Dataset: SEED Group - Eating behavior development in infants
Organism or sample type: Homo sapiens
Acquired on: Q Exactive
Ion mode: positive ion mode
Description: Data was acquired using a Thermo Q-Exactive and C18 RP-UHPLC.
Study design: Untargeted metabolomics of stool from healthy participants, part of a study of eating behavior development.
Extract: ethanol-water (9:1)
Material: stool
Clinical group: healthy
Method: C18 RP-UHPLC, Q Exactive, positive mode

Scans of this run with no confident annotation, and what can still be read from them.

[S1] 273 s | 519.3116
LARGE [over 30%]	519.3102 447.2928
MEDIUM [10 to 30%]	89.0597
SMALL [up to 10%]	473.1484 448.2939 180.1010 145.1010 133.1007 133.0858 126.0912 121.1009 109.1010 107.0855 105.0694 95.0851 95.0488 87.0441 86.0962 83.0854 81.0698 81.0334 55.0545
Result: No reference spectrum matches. No confident formula. Small ions: 89.0597 C4H9O2+, 87.0441 C4H7O2+. Possible markers: 89.0597 (polyethylene glycol unit).

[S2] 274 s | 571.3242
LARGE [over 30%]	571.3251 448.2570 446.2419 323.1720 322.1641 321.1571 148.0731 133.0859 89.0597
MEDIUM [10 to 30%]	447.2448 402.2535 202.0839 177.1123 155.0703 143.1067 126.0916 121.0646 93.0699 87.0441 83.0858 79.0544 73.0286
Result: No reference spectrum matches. No confident formula. Small ions: 155.0703 C8H11O3+, 143.1067 C8H15O2+, 126.0916 C7H12NO+, 93.0699 C7H9+, 89.0597 C4H9O2+, 87.0441 C4H7O2+, 83.0858 C6H11+, 79.0544 C6H7+, 73.0286 C3H5O2+. Possible markers: 89.0597 (polyethylene glycol unit).

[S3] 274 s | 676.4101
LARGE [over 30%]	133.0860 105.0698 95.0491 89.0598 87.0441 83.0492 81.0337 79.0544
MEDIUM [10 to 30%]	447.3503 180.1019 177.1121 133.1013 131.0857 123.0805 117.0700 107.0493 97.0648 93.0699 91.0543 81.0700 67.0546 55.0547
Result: Best ion formula, uncertain: C30H62NO15+. A better scan would help confirm this. (p = 0.61).
Peaks: 180.1019 C10H14NO2+; 177.1121 C8H17O4+; 131.0857 C10H11+; 123.0805 C8H11O+; 117.0700 C9H9+; 107.0493 C7H7O+; 105.0698 C8H9+; 97.0648 C6H9O+; 95.0491 C6H7O+; 93.0699 C7H9+; 91.0543 C7H7+; 89.0598 C4H9O2+; 87.0441 C4H7O2+; 83.0492 C5H7O+; 81.0700 C6H9+; 81.0337 C5H5O+; 79.0544 C6H7+; 67.0546 C5H7+; 55.0547 C4H7+

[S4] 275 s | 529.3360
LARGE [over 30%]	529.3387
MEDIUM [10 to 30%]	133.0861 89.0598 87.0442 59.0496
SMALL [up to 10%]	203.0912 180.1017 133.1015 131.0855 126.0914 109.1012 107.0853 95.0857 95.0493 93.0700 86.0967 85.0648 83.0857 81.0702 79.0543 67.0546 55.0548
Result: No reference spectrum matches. No confident formula. Small ions: 131.0855 C10H11+, 126.0914 C7H12NO+, 109.1012 C8H13+, 107.0853 C8H11+, 95.0857 C7H11+, 95.0493 C6H7O+, 93.0700 C7H9+, 89.0598 C4H9O2+, 87.0442 C4H7O2+, 86.0967 C5H12N+, 85.0648 C5H9O+, 83.0857 C6H11+, 81.0702 C6H9+, 79.0543 C6H7+, 67.0546 C5H7+, 59.0496 C3H7O+, 55.0548 C4H7+. Possible markers: 89.0598 (polyethylene glycol unit).

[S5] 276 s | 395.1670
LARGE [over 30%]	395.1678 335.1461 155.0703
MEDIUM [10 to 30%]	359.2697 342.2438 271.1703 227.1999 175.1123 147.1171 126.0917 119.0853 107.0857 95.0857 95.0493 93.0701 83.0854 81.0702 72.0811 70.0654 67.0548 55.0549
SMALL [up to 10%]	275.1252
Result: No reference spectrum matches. No confident formula. Neutral losses: C2H4O2 to 335.1461. Small ions: 155.0703 C8H11O3+, 147.1171 C11H15+, 126.0917 C7H12NO+, 119.0853 C9H11+, 107.0857 C8H11+, 95.0857 C7H11+, 95.0493 C6H7O+, 93.0701 C7H9+, 83.0854 C6H11+, 81.0702 C6H9+, 72.0811 C4H10N+, 70.0654 C4H8N+, 67.0548 C5H7+, 55.0549 C4H7+. Possible markers: 70.0654 (proline immonium).

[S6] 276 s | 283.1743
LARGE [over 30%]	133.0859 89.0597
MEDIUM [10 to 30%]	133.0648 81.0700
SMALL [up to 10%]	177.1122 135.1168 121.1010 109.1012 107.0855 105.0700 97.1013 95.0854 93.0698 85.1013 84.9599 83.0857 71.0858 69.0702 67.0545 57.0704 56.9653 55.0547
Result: [M+H]+ of C12H26O7, probably Hexaethylene glycol, OCCOCCOCCOCCOCCOCCO. (p = 0.79).
Peaks: 177.1122 C8H17O4+ (*CCOCCOCCOCCO); 135.1168 C10H15+; 133.0648 C9H9O+; 121.1010 C9H13+; 109.1012 C8H13+; 107.0855 C8H11+; 105.0700 C8H9+; 97.1013 C7H13+; 95.0854 C7H11+; 93.0698 C7H9+; 89.0597 C4H9O2+ (*CCOCCO); 85.1013 C6H13+; 83.0857 C6H11+; 81.0700 C6H9+; 71.0858 C5H11+; 69.0702 C5H9+; 67.0545 C5H7+; 57.0704 C4H9+; 55.0547 C4H7+
Possible structures for C12H26O7 [M+H]+ (probability): Hexaethylene glycol, OCCOCCOCCOCCOCCOCCO, p=0.79; not listed, p=0.21

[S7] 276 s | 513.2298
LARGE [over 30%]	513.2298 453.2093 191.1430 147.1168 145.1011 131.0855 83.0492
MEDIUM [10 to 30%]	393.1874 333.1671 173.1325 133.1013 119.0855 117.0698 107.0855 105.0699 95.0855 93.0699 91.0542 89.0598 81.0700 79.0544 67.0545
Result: Ion C23H38NaO11+, likely [M+Na]+ of C23H38O11; structure open. (p = 0.78).
Peaks: 513.2298 C23H38NaO11+ precursor; 453.2093 C21H34NaO9+ (C2H4O2 lost); 393.1874 C19H30NaO7+; 333.1671 C17H26NaO5+; 191.1430 C13H19O+; 173.1325 C13H17+; 147.1168 C11H15+; 145.1011 C11H13+; 131.0855 C10H11+; 119.0855 C9H11+; 117.0698 C9H9+; 107.0855 C8H11+; 105.0699 C8H9+; 95.0855 C7H11+; 93.0699 C7H9+; 91.0542 C7H7+; 89.0598 C4H9O2+; 83.0492 C5H7O+; 81.0700 C6H9+; 79.0544 C6H7+; 67.0545 C5H7+

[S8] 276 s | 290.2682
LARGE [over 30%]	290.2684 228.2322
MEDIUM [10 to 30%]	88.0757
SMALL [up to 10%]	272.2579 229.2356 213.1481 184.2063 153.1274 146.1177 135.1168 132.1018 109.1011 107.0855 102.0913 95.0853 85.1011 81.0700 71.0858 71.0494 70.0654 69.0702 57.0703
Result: Ion C16H36NO3+, likely [M+H]+ of C16H35NO3; structure open. (p = 0.78).
Peaks: 290.2684 C16H36NO3+ precursor; 272.2579 C16H34NO2+ (H2O lost); 228.2322 C14H30NO+ (C2H6O2 lost); 153.1274 C10H17O+; 102.0913 C5H12NO+; 88.0757 C4H10NO+; 70.0654 C4H8N+; 57.0703 C4H9+
Possible structures for C16H35NO3 [M+H]+ (probability): N,N-bis(2-hydroxyethyl)dodecan-1-amine oxide, CCCCCCCCCCCC[N+]([O-])(CCO)CCO, p=0.23; 2-[decyl-[2-(2-hydroxyethoxy)ethyl]amino]ethanol, CCCCCCCCCCN(CCO)CCOCCO, p=0.21; 1-[bis(2-hydroxyethyl)amino]dodecan-2-ol, CCCCCCCCCCC(O)CN(CCO)CCO, p=0.05; not listed, p=0.51

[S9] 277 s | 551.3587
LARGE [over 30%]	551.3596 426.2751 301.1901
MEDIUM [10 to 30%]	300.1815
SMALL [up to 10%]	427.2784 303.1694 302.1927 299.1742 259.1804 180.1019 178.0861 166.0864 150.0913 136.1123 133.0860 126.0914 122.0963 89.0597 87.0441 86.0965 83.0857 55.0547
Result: Best ion formula, uncertain: C32H47N4O4+. (p = 0.50).
Peaks: 551.3596 C32H47N4O4+ precursor; 426.2751 C25H36N3O3+; 301.1901 C18H25N2O2+; 300.1815 C18H24N2O2+•; 299.1742 C18H23N2O2+; 180.1019 C10H14NO2+; 166.0864 C9H12NO2+; 136.1123 C9H14N+; 126.0914 C7H12NO+; 122.0963 C8H12N+; 86.0965 C5H12N+; 83.0857 C6H11+; 55.0547 C4H7+

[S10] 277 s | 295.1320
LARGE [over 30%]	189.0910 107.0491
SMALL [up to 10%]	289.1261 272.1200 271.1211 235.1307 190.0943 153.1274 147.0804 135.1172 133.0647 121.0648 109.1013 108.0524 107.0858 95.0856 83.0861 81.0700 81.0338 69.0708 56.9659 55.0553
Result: Ion C19H19O3+, likely [M+H]+ of C19H18O3; structure open. (p = 0.77).
Peaks: 189.0910 C12H13O2+; 147.0804 C10H11O+; 107.0491 C7H7O+
Possible structures (probability): 1,7-bis(4-hydroxyphenyl)hepta-4E-6E-dien-3-one, O=C(C=CC=Cc1ccc(O)cc1)CCc1ccc(O)cc1 as [M+H]+, p=0.46; Tetrahydrobisdemethoxydiferuloylmethane, O=C(CCc1ccc(O)cc1)CC(=O)CCc1ccc(O)cc1 as [M+H-H2O]+, p=0.07; 7-(4-hydroxyphenyl)-1-phenylhept-1-ene-3,5-dione, O=C(C=Cc1ccccc1)CC(=O)CCc1ccc(O)cc1 as [M+H]+, p=0.03; not listed, p=0.44

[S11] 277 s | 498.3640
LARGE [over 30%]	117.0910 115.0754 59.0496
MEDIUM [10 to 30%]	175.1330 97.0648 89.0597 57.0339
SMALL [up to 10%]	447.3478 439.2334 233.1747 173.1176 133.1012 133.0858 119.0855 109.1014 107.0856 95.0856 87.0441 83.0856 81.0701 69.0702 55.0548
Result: Ion C24H52NO9+, likely [M+NH4]+ of C24H48O9; structure open. Likely class: Organooxygen compounds. (p = 0.84).
Peaks: 233.1747 C12H25O4+; 175.1330 C9H19O3+; 119.0855 C9H11+; 117.0910 C6H13O2+; 115.0754 C6H11O2+; 109.1014 C8H13+; 97.0648 C6H9O+; 95.0856 C7H11+; 89.0597 C4H9O2+; 87.0441 C4H7O2+; 81.0701 C6H9+; 69.0702 C5H9+; 59.0496 C3H7O+; 57.0339 C3H5O+

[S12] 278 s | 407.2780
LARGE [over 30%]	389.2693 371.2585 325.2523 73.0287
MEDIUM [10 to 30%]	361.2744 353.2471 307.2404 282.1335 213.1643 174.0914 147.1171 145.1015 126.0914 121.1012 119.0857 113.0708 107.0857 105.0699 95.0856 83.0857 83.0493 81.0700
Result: Ion C24H39O5+, likely [M+H]+ of C24H38O5; structure open. Likely class: Steroids and steroid derivatives. (p = 0.78).
Peaks: 389.2693 C24H37O4+ (H2O lost); 371.2585 C24H35O3+ (2 H2O lost); 361.2744 C23H37O3+ (CH2O2 lost); 353.2471 C24H33O2+ (3 H2O lost); 325.2523 C23H33O+ (CH6O4 lost); 307.2404 C23H31+; 213.1643 C16H21+; 147.1171 C11H15+; 145.1015 C11H13+; 121.1012 C9H13+; 119.0857 C9H11+; 107.0857 C8H11+; 105.0699 C8H9+; 95.0856 C7H11+; 83.0857 C6H11+; 83.0493 C5H7O+; 81.0700 C6H9+; 73.0287 C3H5O2+

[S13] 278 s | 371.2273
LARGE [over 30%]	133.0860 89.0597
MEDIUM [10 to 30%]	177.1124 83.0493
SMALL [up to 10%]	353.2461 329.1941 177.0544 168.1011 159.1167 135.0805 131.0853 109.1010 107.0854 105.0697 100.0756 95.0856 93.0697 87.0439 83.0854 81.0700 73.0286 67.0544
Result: Best ion formula, uncertain: C16H35O9+. (p = 0.64).
Peaks: 177.1124 C8H17O4+; 177.0544 C10H9O3+; 159.1167 C12H15+; 135.0805 C9H11O+; 131.0853 C10H11+; 109.1010 C8H13+; 107.0854 C8H11+; 105.0697 C8H9+; 95.0856 C7H11+; 93.0697 C7H9+; 89.0597 C4H9O2+; 87.0439 C4H7O2+; 83.0854 C6H11+; 83.0493 C5H7O+; 81.0700 C6H9+; 73.0286 C3H5O2+; 67.0544 C5H7+

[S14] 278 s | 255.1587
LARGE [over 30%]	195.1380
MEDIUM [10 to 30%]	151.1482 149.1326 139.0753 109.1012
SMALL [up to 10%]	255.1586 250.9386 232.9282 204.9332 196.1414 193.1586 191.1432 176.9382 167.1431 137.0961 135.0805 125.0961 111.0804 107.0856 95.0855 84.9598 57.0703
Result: Ion C14H23O4+, likely [M+H]+ of C14H22O4; structure open. (p = 0.89).
Peaks: 255.1586 C14H23O4+ precursor; 195.1380 C12H19O2+ (C2H4O2 lost); 191.1432 C13H19O+ (CH2O2 + H2O lost); 167.1431 C11H19O+ (C3H4O3 lost); 151.1482 C11H19+; 149.1326 C11H17+; 139.0753 C8H11O2+; 137.0961 C9H13O+; 135.0805 C9H11O+; 125.0961 C8H13O+; 109.1012 C8H13+; 95.0855 C7H11+; 57.0703 C4H9+

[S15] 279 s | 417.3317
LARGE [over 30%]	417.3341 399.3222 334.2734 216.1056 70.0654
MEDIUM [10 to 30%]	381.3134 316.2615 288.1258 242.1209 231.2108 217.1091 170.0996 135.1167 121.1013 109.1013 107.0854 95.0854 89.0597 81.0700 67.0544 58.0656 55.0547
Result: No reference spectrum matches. No confident formula. Neutral losses: H2O to 399.3222. Small ions: 135.1167 C10H15+, 121.1013 C9H13+, 109.1013 C8H13+, 107.0854 C8H11+, 95.0854 C7H11+, 89.0597 C4H9O2+, 81.0700 C6H9+, 70.0654 C4H8N+, 67.0544 C5H7+, 58.0656 C3H8N+, 55.0547 C4H7+. Possible markers: 89.0597 (polyethylene glycol unit), 70.0654 (proline immonium).

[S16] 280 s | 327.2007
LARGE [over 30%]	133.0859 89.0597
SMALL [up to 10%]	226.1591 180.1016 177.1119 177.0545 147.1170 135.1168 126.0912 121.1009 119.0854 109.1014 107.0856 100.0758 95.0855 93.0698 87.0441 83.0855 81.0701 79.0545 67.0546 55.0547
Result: Tentatively heptaethylene glycol, OCCOCCOCCOCCOCCOCCOCCO (C14H30O8, [M+H]+). (p = 0.69).
Peaks: 177.1119 C8H17O4+; 109.1014 C8H13+; 107.0856 C8H11+; 95.0855 C7H11+; 93.0698 C7H9+; 89.0597 C4H9O2+; 83.0855 C6H11+; 81.0701 C6H9+; 67.0546 C5H7+; 55.0547 C4H7+
Possible structures for C14H30O8 [M+H]+ (probability): heptaethylene glycol, OCCOCCOCCOCCOCCOCCOCCO, p=0.69; not listed, p=0.31

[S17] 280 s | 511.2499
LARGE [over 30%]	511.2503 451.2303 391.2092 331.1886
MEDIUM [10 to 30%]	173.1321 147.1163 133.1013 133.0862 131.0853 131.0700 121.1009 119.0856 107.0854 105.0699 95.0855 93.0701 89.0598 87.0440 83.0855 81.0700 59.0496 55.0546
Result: Ion C24H40NaO10+, likely [M+Na]+ of C24H40O10; structure open. A better scan would help confirm this. (p = 0.82).
Peaks: 511.2503 C24H40NaO10+ precursor; 451.2303 C22H36NaO8+ (C2H4O2 lost); 331.1886 C18H28NaO4+; 173.1321 C13H17+; 147.1163 C11H15+; 131.0853 C10H11+; 131.0700 C6H11O3+; 121.1009 C9H13+; 119.0856 C9H11+; 107.0854 C8H11+; 105.0699 C8H9+; 95.0855 C7H11+; 93.0701 C7H9+; 89.0598 C4H9O2+; 87.0440 C4H7O2+; 83.0855 C6H11+; 81.0700 C6H9+; 59.0496 C3H7O+; 55.0546 C4H7+

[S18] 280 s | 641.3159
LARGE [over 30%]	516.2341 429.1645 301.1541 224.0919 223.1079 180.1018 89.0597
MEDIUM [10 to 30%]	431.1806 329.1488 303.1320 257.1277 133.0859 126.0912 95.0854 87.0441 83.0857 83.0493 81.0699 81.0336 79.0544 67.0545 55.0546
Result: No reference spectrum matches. No confident formula. Small ions: 95.0854 C7H11+, 89.0597 C4H9O2+, 87.0441 C4H7O2+, 83.0857 C6H11+, 83.0493 C5H7O+, 81.0699 C6H9+, 81.0336 C5H5O+, 79.0544 C6H7+, 67.0545 C5H7+, 55.0546 C4H7+. Possible markers: 89.0597 (polyethylene glycol unit).

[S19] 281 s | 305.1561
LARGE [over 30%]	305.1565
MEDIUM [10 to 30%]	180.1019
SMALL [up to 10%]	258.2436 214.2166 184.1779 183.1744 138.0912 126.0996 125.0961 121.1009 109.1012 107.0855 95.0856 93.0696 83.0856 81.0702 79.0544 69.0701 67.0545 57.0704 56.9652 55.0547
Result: Composition C12H26NaO7+; not identified further. Another ion of the same compound would help confirm this.

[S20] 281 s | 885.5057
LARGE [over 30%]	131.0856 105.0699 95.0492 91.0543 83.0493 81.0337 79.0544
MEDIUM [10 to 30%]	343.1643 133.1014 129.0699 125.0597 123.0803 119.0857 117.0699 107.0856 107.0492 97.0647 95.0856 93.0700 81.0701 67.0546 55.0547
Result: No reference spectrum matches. No confident formula. Small ions: 131.0856 C10H11+, 129.0699 C10H9+, 125.0597 C7H9O2+, 119.0857 C9H11+, 117.0699 C9H9+, 107.0856 C8H11+, 107.0492 C7H7O+, 105.0699 C8H9+, 95.0856 C7H11+, 95.0492 C6H7O+, 93.0700 C7H9+, 91.0543 C7H7+, 83.0493 C5H7O+, 81.0701 C6H9+, 81.0337 C5H5O+, 79.0544 C6H7+, 67.0546 C5H7+, 55.0547 C4H7+. Possible markers: 91.0543 (benzyl or tropylium).

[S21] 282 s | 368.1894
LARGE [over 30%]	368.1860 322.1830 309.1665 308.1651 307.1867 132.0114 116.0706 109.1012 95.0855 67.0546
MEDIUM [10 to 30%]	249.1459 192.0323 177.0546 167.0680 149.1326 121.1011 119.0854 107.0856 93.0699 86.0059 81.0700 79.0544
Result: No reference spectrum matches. No confident formula. Neutral losses: CH2O2 to 322.1830. Small ions: 149.1326 C11H17+, 121.1011 C9H13+, 119.0854 C9H11+, 116.0706 C5H10NO2+, 109.1012 C8H13+, 107.0856 C8H11+, 95.0855 C7H11+, 93.0699 C7H9+, 81.0700 C6H9+, 79.0544 C6H7+, 67.0546 C5H7+.

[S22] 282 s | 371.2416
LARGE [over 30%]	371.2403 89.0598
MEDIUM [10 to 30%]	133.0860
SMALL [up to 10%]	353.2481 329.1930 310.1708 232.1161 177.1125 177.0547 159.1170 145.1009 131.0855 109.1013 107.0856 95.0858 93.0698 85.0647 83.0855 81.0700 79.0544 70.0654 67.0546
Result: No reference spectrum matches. Formula candidates: C20H35O6+ (75% of fragment height). Small ions: 159.1170 C12H15+, 145.1009 C11H13+, 131.0855 C10H11+, 109.1013 C8H13+, 107.0856 C8H11+, 95.0858 C7H11+, 93.0698 C7H9+, 89.0598 C4H9O2+, 83.0855 C6H11+, 81.0700 C6H9+, 79.0544 C6H7+, 70.0654 C4H8N+, 67.0546 C5H7+. Possible markers: 89.0598 (polyethylene glycol unit).
